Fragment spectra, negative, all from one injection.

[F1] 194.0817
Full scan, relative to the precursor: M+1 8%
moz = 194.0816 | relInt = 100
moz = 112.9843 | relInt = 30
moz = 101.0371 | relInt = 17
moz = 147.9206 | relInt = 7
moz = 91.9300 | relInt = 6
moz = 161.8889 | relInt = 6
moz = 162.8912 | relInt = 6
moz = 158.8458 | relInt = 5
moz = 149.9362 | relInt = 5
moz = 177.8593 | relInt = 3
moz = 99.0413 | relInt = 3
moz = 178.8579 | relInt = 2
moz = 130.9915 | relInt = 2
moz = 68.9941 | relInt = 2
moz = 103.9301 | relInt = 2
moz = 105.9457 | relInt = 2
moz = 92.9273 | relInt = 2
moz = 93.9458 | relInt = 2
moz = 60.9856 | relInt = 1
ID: Reads as inorganic or metal-containing ion. A better scan would help confirm this. Retention time: 33.4 min. CE 21.5.

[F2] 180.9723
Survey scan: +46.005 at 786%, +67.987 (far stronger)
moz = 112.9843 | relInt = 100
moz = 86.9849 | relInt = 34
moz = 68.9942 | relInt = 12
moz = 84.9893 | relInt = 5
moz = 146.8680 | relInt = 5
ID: Reads as inorganic or metal-containing ion. Retention time: 33.4 min. CE 21.5.

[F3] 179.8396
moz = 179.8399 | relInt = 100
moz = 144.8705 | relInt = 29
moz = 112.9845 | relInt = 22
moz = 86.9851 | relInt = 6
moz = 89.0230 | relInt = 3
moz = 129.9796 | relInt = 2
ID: Reads as inorganic or metal-containing ion. Retention time: 33.5 min. CE 21.5.

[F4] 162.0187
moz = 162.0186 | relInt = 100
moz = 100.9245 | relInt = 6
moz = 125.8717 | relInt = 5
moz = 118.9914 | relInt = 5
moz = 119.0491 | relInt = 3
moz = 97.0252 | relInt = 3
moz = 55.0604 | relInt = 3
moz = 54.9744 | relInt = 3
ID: Reads as inorganic or metal-containing ion. A better scan would help confirm this. Retention time: 33.4 min. CE 21.5.

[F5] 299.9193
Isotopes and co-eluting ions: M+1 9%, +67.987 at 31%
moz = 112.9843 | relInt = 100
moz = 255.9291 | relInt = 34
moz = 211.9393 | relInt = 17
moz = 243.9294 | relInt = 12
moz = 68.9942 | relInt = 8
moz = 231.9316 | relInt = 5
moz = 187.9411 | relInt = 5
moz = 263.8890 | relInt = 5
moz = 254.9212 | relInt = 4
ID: Reads as inorganic or metal-containing ion. Retention time: 33.4 min. CE 21.5.

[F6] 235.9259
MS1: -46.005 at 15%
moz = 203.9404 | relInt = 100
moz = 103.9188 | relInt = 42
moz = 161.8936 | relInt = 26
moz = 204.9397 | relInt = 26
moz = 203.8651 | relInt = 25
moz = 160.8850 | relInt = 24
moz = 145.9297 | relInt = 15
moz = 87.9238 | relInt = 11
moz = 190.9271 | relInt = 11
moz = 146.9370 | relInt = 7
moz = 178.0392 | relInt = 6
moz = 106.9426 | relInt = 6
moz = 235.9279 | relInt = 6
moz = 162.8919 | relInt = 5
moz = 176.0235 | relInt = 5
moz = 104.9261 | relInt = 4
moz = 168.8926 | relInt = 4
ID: Reads as inorganic or metal-containing ion. Retention time: 33.4 min. CE 21.5.

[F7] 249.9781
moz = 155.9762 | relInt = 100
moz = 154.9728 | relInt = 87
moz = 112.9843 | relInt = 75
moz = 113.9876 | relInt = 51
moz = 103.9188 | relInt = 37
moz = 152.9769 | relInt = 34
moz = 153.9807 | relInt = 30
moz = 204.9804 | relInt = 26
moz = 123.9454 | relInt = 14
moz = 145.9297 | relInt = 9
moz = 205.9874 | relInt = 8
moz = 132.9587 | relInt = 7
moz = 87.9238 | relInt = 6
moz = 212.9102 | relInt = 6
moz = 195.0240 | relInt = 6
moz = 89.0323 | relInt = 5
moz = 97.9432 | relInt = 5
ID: Reads as inorganic or metal-containing ion. The spectrum may be mixed. Retention time: 33.5 min. CE 21.5.

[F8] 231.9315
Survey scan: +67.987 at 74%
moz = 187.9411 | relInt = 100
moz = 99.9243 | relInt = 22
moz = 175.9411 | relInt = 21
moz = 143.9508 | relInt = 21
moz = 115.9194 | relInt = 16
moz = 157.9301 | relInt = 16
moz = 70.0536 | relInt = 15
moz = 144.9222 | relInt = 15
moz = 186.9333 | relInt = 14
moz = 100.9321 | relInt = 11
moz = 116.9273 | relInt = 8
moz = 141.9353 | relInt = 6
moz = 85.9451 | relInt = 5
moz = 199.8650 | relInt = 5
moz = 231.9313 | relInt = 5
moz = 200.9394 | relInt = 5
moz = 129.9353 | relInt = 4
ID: Reads as inorganic or metal-containing ion. Retention time: 33.5 min. CE 21.5.

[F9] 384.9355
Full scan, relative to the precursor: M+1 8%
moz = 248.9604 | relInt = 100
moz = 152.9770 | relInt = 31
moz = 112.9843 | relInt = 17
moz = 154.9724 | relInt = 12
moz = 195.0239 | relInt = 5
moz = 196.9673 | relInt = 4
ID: Reads as inorganic or metal-containing ion. Retention time: 33.4 min. CE 21.5.

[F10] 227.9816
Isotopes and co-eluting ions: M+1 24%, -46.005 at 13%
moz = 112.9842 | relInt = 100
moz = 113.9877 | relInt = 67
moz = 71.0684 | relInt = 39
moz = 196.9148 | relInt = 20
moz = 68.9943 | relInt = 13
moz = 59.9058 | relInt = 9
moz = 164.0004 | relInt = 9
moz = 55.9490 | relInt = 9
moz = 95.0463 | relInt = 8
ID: Reads as inorganic or metal-containing ion. Retention time: 33.4 min. CE 21.5.

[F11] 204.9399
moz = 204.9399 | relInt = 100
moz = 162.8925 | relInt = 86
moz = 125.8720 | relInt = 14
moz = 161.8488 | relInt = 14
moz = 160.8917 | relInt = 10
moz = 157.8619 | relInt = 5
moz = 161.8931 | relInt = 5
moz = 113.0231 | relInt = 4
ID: Reads as inorganic or metal-containing ion. Retention time: 33.4 min. CE 21.5.

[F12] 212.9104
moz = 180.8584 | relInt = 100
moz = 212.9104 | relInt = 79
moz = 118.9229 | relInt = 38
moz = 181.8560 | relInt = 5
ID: Reads as inorganic or metal-containing ion. The spectrum may be mixed. Retention time: 33.4 min. CE 21.5.

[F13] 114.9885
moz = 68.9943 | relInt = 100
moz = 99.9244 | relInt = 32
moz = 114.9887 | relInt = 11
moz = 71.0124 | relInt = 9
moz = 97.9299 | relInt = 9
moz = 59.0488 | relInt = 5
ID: Reads as inorganic or metal-containing ion. A better scan would help confirm this. Retention time: 33.4 min. CE 21.5.

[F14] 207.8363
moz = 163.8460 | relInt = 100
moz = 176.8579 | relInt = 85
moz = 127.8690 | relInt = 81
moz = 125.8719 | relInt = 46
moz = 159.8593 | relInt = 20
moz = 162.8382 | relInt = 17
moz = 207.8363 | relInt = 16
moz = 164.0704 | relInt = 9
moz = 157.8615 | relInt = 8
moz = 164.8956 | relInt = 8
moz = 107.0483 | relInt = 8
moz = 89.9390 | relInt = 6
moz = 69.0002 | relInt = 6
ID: Reads as inorganic or metal-containing ion. The spectrum may be mixed. Retention time: 33.4 min. CE 21.5.

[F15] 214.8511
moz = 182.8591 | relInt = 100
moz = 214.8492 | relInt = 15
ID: Reads as inorganic or metal-containing ion. The spectrum may be mixed. Retention time: 33.4 min. CE 21.5.

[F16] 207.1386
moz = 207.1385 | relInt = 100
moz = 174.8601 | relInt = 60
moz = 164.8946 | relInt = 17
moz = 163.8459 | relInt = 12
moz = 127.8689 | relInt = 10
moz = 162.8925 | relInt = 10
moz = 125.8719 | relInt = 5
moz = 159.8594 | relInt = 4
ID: Reads as inorganic or metal-containing ion. The spectrum may be mixed. Retention time: 33.4 min. CE 21.5.

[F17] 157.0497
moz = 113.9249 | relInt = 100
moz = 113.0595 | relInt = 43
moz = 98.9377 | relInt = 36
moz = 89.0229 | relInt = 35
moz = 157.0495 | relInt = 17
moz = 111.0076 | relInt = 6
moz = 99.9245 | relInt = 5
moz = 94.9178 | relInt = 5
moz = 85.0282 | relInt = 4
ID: Reads as inorganic or metal-containing ion. A better scan would help confirm this. The spectrum may be mixed. Retention time: 33.4 min. CE 21.5.

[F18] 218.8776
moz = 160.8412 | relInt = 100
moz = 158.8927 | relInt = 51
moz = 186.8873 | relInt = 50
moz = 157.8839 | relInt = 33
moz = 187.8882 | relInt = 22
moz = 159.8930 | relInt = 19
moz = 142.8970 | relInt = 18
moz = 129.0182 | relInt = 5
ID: Reads as inorganic or metal-containing ion. The spectrum may be mixed. Retention time: 33.3 min. CE 21.5.

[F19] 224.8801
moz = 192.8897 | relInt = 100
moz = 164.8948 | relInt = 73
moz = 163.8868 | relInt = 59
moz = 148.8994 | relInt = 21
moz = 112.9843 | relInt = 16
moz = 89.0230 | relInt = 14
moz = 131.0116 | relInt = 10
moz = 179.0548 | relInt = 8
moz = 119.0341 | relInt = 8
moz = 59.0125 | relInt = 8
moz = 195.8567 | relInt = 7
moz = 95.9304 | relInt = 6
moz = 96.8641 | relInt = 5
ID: Reads as inorganic or metal-containing ion. The spectrum may be mixed. Retention time: 33.4 min. CE 21.5.

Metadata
Organism: Solanum lycopersicum
Mass spectrometer: Thermo Q Exactive Plus Orbitrap
This injection: method: C30 reversed phase, negative mode; treatment: hypoxia (48 h waterlogging); strain: Moneymaker; extract: isopropanol/chloroform/methanol lipid extraction; material: roots; chromatography: Reversed phase; Thermo Accucore C30 (150 x 2.1mm,2.6um)
Title: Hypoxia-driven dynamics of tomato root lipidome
